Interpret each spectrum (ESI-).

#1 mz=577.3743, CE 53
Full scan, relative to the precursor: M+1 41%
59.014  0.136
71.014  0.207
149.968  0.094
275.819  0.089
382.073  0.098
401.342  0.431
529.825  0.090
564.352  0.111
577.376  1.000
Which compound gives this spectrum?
Best ion formula, uncertain: C33H53O8-. It comes off at 2.7 min.

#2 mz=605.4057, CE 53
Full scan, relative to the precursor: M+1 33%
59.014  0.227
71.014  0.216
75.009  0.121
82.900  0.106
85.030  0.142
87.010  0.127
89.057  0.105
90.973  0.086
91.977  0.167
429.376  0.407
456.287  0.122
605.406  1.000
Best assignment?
Mass differences fit C6H8O6 to 429.376. It comes off at 2.7 min.

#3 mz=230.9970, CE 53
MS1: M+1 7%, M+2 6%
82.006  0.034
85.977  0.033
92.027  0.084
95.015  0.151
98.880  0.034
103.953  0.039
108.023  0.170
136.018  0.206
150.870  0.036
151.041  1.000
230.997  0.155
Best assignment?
Best ion formula, uncertain: C8H7O6S-. (p = 0.89). It comes off at 2.8 min.
Chance of each structure for C8H8O6S [M-H]-: 22% methyl-4-hydroxybenzoate O-sulfate, COC(=O)c1ccc(OS(=O)(=O)O)cc1 | 4% Vanillin-4-sulfate, COc1cc(C=O)ccc1OS(=O)(=O)O | 74% other
Annotated peaks: 95.015 C5H3O2- | 136.018 C7H4O3-• | 151.041 C8H7O3- | 230.997 C8H7O6S- (precursor)

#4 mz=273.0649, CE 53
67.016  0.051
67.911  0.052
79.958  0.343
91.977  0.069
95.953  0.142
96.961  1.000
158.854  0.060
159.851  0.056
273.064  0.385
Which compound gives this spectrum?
Reads as calcium adduct ion (CaC10H17O6-). (p = 0.52) The spectrum may be mixed. It comes off at 2.7 min.

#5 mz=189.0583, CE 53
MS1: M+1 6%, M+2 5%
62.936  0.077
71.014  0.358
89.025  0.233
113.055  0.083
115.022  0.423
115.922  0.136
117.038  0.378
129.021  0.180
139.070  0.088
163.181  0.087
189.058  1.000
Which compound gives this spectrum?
Candidate ion formulas, none certain: C8H13O3S- (score 0.76, explains 55%). The first would be C8H14O3S as [M-H]-. Assuming C8H13O3S-: assigned ions: 117.038 C5H9OS-, 115.022 C5H7OS-, 89.025 C3H5O3-, 71.014 C3H3O2-. It comes off at 2.8 min.

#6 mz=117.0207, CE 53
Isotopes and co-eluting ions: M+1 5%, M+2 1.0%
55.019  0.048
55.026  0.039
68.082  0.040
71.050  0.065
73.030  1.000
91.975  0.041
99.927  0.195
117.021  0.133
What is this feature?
No annotation. It comes off at 2.8 min.

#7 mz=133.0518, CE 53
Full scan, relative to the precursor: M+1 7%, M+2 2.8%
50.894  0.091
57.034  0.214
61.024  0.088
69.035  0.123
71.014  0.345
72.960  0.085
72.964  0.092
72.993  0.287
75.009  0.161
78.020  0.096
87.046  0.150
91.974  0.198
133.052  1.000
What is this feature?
Mass differences fit CH2O2 to 87.046. It comes off at 2.9 min.

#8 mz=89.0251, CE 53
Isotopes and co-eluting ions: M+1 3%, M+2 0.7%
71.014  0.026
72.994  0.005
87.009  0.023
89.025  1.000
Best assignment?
Ion C3H5O3-, likely [M-H]- of C3H6O3; structure open. (p = 0.84). It comes off at 2.8 min.
Chance of each structure for C3H6O3 [M-H]-: 12% Lactic acid, CC(O)C(=O)O | 8% 1,1-dihydroxypropan-2-one, CC(=O)C(O)O | 6% Dihydroxyacetone, O=C(CO)CO | 5% prop-2-ene-1,1,2-triol, C=C(O)C(O)O | 4% 3,3-dihydroxypropanal, O=CCC(O)O | 65% other
Annotated peaks: 71.014 C3H3O2- | 72.994 C2HO3- | 89.025 C3H5O3- (precursor)

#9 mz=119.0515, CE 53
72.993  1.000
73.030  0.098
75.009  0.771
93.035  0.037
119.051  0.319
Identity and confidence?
No annotation. The spectrum may be mixed. It comes off at 2.9 min.

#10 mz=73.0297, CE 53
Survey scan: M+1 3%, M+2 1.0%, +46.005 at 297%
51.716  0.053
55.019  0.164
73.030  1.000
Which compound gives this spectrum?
Best ion formula, uncertain: C3H5O2-. This scan alone may not settle the call. (p = 0.72). It comes off at 2.8 min.
Chance of each structure for C3H6O2 [M-H]-: 13% propionate, CCC(=O)O | 5% Hydroxyacetone, CC(=O)CO | 82% other
Annotated peaks: 55.019 C3H3O- | 73.030 C3H5O2- (precursor)

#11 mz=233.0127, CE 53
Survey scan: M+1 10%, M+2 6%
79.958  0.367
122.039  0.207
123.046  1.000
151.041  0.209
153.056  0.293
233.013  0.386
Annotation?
Ion C8H9O6S-, likely [M-H]- of C8H10O6S; structure open. Likely class: Organic sulfuric acids and derivatives. (p = 0.88). It comes off at 2.8 min.
Chance of each structure for C8H10O6S [M-H]-: 27% 2-(3,5-Dihydroxyphenyl)ethanol sulfate, O=S(=O)(O)Oc1cc(O)cc(CCO)c1 | 12% Hydroxytyrosol 3'-sulfate, O=S(=O)(O)Oc1cc(CCO)ccc1O | 8% [3-(1,2-dihydroxyethyl)phenyl] hydrogen sulfate, O=S(=O)(O)Oc1cccc(C(O)CO)c1 | 5% Hydroxy Tyrosol 4-Sulfate, O=S(=O)(O)Oc1ccc(CCO)cc1O | 48% other
Annotated peaks: 122.039 C7H6O2-• | 123.046 C7H7O2- | 151.041 C8H7O3- | 153.056 C8H9O3- | 233.013 C8H9O6S- (precursor)

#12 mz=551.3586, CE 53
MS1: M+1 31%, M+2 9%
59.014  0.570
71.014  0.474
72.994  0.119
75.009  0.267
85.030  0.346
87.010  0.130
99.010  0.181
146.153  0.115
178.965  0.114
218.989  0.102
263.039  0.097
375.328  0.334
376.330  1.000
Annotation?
Best ion formula, uncertain: C31H51O8-. (p = 0.75). It comes off at 2.8 min.
Annotated peaks: 59.014 C2H3O2- | 71.014 C3H3O2- | 72.994 C2HO3- | 75.009 C2H3O3- | 85.030 C4H5O2- | 87.010 C3H3O3- | 99.010 C4H3O3- | 375.328 C25H43O2-

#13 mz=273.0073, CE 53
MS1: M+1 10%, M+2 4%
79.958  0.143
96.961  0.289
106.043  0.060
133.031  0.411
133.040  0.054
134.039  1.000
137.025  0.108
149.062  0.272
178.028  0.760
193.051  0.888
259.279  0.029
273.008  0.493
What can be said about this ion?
[M-H]- of C10H10O7S; best candidate, uncertain: ferulic acid 4-sulfate, COc1cc(C=CC(=O)O)ccc1OS(=O)(=O)O. Likely class: Cinnamic acids and derivatives. (p = 0.56). It comes off at 2.8 min.
Chance of each structure for C10H10O7S [M-H]-: 56% ferulic acid 4-sulfate, COc1cc(C=CC(=O)O)ccc1OS(=O)(=O)O | 9% Isoferulic acid 3-sulfate, COc1ccc(C=CC(=O)O)cc1OS(=O)(=O)O | 35% other
Annotated peaks: 96.961 HO4S- | 133.031 C8H5O2- | 134.039 C8H6O2-• | 137.025 C7H5O3- | 149.062 C9H9O2- | 178.028 C9H6O4-• | 193.051 C10H9O4- | 273.008 C10H9O7S- (precursor)

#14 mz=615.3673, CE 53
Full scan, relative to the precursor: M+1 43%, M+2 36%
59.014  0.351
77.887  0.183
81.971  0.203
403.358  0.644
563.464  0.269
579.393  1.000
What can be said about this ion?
Best ion formula, uncertain: C33H56ClO8-. Another ion of the same compound would help confirm this. (p = 0.62). It comes off at 2.7 min.
Annotated peaks: 59.014 C2H3O2- | 403.358 C27H47O2- | 579.393 C33H55O8-

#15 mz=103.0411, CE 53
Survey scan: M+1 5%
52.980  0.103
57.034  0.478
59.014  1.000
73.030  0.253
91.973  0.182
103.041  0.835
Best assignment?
Not annotated. It comes off at 2.7 min.

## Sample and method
Species: Rattus norvegicus
MS platform: Thermo Q Exactive Orbitrap
Preparation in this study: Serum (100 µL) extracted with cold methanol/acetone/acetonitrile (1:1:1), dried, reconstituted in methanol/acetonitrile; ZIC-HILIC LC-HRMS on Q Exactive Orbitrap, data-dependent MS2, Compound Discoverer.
Time: 3 weeks treatment
Material: serum
Treatment: vehicle (saline)
Health: chronic social isolation (depression model)
This injection: group: Chronic social isolation
Study: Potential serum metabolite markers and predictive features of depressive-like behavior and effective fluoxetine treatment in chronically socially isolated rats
